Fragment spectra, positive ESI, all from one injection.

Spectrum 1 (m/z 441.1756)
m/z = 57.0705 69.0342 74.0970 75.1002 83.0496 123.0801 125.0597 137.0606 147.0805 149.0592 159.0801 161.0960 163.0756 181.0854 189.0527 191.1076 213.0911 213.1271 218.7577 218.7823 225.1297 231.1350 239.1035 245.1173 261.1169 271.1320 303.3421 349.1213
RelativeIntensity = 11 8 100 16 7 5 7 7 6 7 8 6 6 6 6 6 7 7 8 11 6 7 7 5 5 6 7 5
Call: Best ion formula, uncertain: C21H29O10+. This ion alone may not settle the call. Some main peaks are unassigned, so the spectrum may be mixed. Elutes at 4.4 min.

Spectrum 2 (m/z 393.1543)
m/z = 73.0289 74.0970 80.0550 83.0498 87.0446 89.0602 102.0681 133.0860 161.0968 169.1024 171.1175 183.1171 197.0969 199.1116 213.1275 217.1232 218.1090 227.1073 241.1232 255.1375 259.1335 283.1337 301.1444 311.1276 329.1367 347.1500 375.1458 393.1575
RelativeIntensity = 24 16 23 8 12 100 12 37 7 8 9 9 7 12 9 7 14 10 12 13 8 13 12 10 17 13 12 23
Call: Ion C20H25O8+, likely [M+H]+ of C20H24O8; structure open. (p = 0.90). Elutes at 4.4 min.
Annotated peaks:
  73.0289 C3H5O2+
  83.0498 C5H7O+
  87.0446 C4H7O2+
  89.0602 C4H9O2+
  133.0860 C6H13O3+
  161.0968 C11H13O+
  169.1024 C13H13+
  171.1175 C13H15+
  183.1171 C14H15+
  197.0969 C14H13O+
  199.1116 C14H15O+
  213.1275 C15H17O+
  217.1232 C14H17O2+
  218.1090 C17H14+•
  227.1073 C15H15O2+
  241.1232 C16H17O2+
  259.1335 C16H19O3+
  283.1337 C18H19O3+
  301.1444 C18H21O4+ (C2H4O4 lost)
  347.1500 C19H23O6+ (CH2O2 lost)
  375.1458 C20H23O7+ (H2O lost)
  393.1575 C20H25O8+ precursor

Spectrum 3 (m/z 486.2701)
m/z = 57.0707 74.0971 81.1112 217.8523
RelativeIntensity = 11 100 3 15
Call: Fragments with one fitting formula: 74.0971 C4H12N+. Formula candidates: C24H40NO9+ (score 0.27, explains 49%). Elutes at 5.8 min.

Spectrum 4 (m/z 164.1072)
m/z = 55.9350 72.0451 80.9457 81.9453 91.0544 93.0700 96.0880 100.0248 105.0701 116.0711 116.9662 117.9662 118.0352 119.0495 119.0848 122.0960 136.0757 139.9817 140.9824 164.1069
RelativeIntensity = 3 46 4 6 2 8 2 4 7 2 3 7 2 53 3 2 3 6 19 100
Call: Precursor loses C2H7N to 119.0495. Fragments with one fitting formula: 105.0701 C8H9+, 93.0700 C7H9+, 72.0451 C3H6NO+. Elutes at 5.1 min.

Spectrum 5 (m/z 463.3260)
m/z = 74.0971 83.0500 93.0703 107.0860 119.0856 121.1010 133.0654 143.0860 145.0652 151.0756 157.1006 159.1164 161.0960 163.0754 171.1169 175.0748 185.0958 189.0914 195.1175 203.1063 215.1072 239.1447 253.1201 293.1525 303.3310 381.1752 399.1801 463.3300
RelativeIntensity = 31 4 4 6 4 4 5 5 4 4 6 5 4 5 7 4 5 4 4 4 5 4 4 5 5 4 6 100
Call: Fragments with one fitting formula: 143.0860 C11H11+, 119.0856 C9H11+, 107.0860 C8H11+, 93.0703 C7H9+, 74.0971 C4H12N+. Elutes at 5.2 min.

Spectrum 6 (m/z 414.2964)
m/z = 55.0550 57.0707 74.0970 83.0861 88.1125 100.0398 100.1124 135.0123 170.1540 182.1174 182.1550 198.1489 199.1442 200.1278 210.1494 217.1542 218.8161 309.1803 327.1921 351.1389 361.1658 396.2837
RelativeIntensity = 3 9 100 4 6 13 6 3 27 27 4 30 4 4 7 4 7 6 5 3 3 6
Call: Best ion formula, uncertain: C21H40N3O5+. (p = 0.58). Elutes at 5.4 min.
Annotated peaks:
  57.0707 C4H9+
  74.0970 C4H12N+
  88.1125 C5H14N+
  100.0398 C4H6NO2+
  100.1124 C6H14N+
  170.1540 C10H20NO+
  182.1174 C10H16NO2+
  182.1550 C11H20NO+
  198.1489 C11H20NO2+
  199.1442 C10H19N2O2+
  210.1494 C12H20NO2+
  327.1921 C16H27N2O5+ (C5H13N lost)

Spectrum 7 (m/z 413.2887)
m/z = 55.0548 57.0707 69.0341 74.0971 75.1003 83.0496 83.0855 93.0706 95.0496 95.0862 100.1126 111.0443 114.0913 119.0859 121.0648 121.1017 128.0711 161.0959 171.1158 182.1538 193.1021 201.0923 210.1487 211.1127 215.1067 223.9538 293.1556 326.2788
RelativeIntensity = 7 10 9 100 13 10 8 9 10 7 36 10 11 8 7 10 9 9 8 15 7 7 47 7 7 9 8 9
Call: Fragments with one fitting formula: 128.0711 C6H10NO2+, 121.1017 C9H13+, 121.0648 C8H9O+, 119.0859 C9H11+, 114.0913 C6H12NO+, 111.0443 C6H7O2+, 100.1126 C6H14N+, 95.0862 C7H11+, 95.0496 C6H7O+, 93.0706 C7H9+, 83.0855 C6H11+, 83.0496 C5H7O+, 74.0971 C4H12N+, 69.0341 C4H5O+, 55.0548 C4H7+. Elutes at 5.3 min.

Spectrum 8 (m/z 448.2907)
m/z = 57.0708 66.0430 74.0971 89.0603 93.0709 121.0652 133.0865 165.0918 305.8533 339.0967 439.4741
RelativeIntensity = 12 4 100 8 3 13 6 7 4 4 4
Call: Formula candidates: C22H42NO8+ (score 0.76, explains 62%). Under C22H42NO8+: peaks explained: 165.0918 C10H13O2+, 133.0865 C6H13O3+, 121.0652 C8H9O+, 89.0603 C4H9O2+, 57.0708 C4H9+. Elutes at 6.0 min.

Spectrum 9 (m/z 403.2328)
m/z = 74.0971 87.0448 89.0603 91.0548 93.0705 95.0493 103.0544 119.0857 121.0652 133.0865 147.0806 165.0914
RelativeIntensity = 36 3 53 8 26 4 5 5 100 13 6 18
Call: [M+H]+ of C20H34O8; best candidate, uncertain: OCCOCCOCCOCCOCCOCCOCCOc1ccccc1. (p = 0.69). Elutes at 6.0 min.
Chance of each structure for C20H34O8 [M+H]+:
  OCCOCCOCCOCCOCCOCCOCCOc1ccccc1: 0.69
  something else: 0.31
Annotated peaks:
  89.0603 C4H9O2+
  91.0548 C7H7+
  93.0705 C7H9+
  95.0493 C6H7O+
  103.0544 C8H7+
  119.0857 C9H11+
  121.0652 C8H9O+
  133.0865 C6H13O3+
  147.0806 C10H11O+
  165.0914 C10H13O2+

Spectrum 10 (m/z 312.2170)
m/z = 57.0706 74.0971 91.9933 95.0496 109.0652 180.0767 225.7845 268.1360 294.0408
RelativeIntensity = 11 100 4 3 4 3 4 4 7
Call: Ion formula C17H30NO4+; adduct and structure open. (p = 0.98). Elutes at 5.3 min.
Chance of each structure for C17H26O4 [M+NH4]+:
  Embelin, CCCCCCCCCCCC1=C(O)C(=O)C=C(O)C1=O: 0.30
  something else: 0.70
Annotated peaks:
  57.0706 C4H9+
  74.0971 C4H12N+

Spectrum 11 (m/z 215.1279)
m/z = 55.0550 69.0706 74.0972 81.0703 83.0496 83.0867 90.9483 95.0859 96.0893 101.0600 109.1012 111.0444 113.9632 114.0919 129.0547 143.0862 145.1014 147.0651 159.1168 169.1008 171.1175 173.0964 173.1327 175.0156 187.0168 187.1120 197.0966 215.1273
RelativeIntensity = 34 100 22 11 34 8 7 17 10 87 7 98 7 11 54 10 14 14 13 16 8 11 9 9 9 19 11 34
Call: Ion C11H19O4+, likely [M+H]+ of C11H18O4; structure open. (p = 0.80). Elutes at 6.6 min.
Chance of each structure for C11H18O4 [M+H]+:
  1,7-dioxacyclotridecane-8,13-dione, O=C1CCCCC(=O)OCCCCCO1: 0.07
  3,3-dimethyl-1,5-dioxacycloundecane-6,11-dione, CC1(C)COC(=O)CCCCC(=O)OC1: 0.04
  something else: 0.89
Annotated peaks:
  55.0550 C4H7+
  69.0706 C5H9+
  81.0703 C6H9+
  83.0496 C5H7O+
  83.0867 C6H11+
  95.0859 C7H11+
  101.0600 C5H9O2+
  109.1012 C8H13+
  111.0444 C6H7O2+
  129.0547 C6H9O3+ (C5H10O lost)
  143.0862 C11H11+ (H8O4 lost)
  147.0651 C6H11O4+ (C5H8 lost)
  215.1273 C11H19O4+ precursor

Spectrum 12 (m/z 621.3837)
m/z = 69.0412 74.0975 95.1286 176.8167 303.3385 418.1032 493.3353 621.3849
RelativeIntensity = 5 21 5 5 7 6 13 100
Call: Ion formula C30H54N4NaO8+; adduct and structure open. This ion alone may not settle the call. Elutes at 4.8 min.

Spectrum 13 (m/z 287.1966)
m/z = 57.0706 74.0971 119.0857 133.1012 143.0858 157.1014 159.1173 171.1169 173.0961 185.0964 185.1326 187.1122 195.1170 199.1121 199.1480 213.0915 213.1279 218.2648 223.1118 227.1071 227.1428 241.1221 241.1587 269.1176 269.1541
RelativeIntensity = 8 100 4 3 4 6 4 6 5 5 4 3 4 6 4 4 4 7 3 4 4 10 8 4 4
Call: Fragments with one fitting formula: 74.0971 C4H12N+. Formula candidates: C14H27N2O4+ (score 0.31, explains 36%). Elutes at 5.5 min.

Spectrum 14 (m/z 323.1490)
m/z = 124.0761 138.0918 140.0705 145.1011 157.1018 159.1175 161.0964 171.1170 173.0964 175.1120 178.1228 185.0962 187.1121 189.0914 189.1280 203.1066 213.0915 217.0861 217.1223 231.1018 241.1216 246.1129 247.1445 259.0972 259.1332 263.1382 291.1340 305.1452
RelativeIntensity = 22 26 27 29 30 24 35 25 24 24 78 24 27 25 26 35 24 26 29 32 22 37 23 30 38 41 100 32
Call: Precursor loses CH2O2 + H2O to 259.1332, C6H10O5 to 161.0964. Fragments with one fitting formula: 171.1170 C13H15+, 161.0964 C11H13O+, 159.1175 C12H15+, 157.1018 C12H13+, 138.0918 C8H12NO+, 124.0761 C7H10NO+. Elutes at 4.1 min.

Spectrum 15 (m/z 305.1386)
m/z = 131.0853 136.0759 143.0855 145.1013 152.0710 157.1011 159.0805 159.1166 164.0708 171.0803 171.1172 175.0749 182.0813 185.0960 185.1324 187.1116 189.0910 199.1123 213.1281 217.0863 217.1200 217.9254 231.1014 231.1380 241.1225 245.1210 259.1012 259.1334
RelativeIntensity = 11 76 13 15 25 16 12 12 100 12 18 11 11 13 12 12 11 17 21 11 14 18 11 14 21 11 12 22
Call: Ion formula C17H21O5+; adduct and structure open. Elutes at 4.2 min.

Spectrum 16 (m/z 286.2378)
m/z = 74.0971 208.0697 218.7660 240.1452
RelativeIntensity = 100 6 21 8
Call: Ion C16H32NO3+, likely [M+H]+ of C16H31NO3; structure open. (p = 0.76). Elutes at 5.9 min.
Annotated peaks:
  74.0971 C4H12N+

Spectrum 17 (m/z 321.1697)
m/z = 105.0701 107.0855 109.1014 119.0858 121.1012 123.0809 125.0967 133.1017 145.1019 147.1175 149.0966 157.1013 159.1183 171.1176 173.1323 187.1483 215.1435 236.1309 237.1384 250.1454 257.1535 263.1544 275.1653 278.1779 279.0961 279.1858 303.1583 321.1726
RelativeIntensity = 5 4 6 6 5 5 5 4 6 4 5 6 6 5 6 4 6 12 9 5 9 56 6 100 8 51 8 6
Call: Ion C18H25O5+, likely [M+H]+ of C18H24O5; structure open. Some main peaks are unassigned, so the spectrum may be mixed. Elutes at 7.0 min.

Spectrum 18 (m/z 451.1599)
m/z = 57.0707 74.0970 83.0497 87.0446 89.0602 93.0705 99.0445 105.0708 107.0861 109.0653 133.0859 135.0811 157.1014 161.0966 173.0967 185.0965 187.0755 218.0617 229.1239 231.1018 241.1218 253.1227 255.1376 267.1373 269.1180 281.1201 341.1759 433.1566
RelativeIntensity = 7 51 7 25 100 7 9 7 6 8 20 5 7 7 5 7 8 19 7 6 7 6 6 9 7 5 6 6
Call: Best ion formula, uncertain: C22H27O10+. This scan alone may not settle the call. (p = 0.80). Elutes at 4.7 min.
Annotated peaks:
  57.0707 C4H9+
  83.0497 C5H7O+
  87.0446 C4H7O2+
  89.0602 C4H9O2+
  93.0705 C7H9+
  99.0445 C5H7O2+
  105.0708 C8H9+
  107.0861 C8H11+
  109.0653 C7H9O+
  133.0859 C6H13O3+
  135.0811 C9H11O+
  157.1014 C12H13+
  161.0966 C11H13O+
  173.0967 C12H13O+
  185.0965 C13H13O+
  187.0755 C12H11O2+
  229.1239 C15H17O2+
  231.1018 C14H15O3+
  253.1227 C17H17O2+
  269.1180 C17H17O3+

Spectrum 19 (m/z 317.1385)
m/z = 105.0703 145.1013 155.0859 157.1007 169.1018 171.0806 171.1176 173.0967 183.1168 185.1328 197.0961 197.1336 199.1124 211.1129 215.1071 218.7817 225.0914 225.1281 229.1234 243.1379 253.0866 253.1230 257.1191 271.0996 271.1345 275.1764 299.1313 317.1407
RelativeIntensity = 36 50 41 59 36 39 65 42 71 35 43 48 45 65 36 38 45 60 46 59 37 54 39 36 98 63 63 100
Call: Ion C18H21O5+, likely [M+H]+ of C18H20O5; structure open. (p = 0.82). Elutes at 4.3 min.
Annotated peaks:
  105.0703 C8H9+
  145.1013 C11H13+
  155.0859 C12H11+
  169.1018 C13H13+
  171.0806 C12H11O+
  171.1176 C13H15+
  173.0967 C12H13O+
  183.1168 C14H15+
  185.1328 C14H17+
  197.0961 C14H13O+
  197.1336 C15H17+
  199.1124 C14H15O+
  211.1129 C15H15O+
  215.1071 C14H15O2+
  225.0914 C15H13O2+ (C3H8O3 lost)
  225.1281 C16H17O+ (C2H4O4 lost)
  229.1234 C15H17O2+ (C3H4O3 lost)
  243.1379 C16H19O2+ (C2H2O3 lost)
  253.0866 C16H13O3+ (C2H8O2 lost)
  253.1230 C17H17O2+ (CH2O2 + H2O lost)
  257.1191 C16H17O3+ (C2H4O2 lost)
  271.1345 C17H19O3+ (CH2O2 lost)
  317.1407 C18H21O5+ precursor

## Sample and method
Source given for the study: environmental samples
MS platform: Q Exactive HF
Preparation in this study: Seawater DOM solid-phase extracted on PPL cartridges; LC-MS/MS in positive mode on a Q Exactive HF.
Material: seawater dissolved organic matter
Extract: PPL solid-phase extraction
Method: LC-MS/MS positive mode, Q Exactive HF
Setting: incubation experiment E2
Study: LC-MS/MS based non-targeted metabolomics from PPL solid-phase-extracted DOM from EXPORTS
Tags: DOM, LC-MS/MS
Accession: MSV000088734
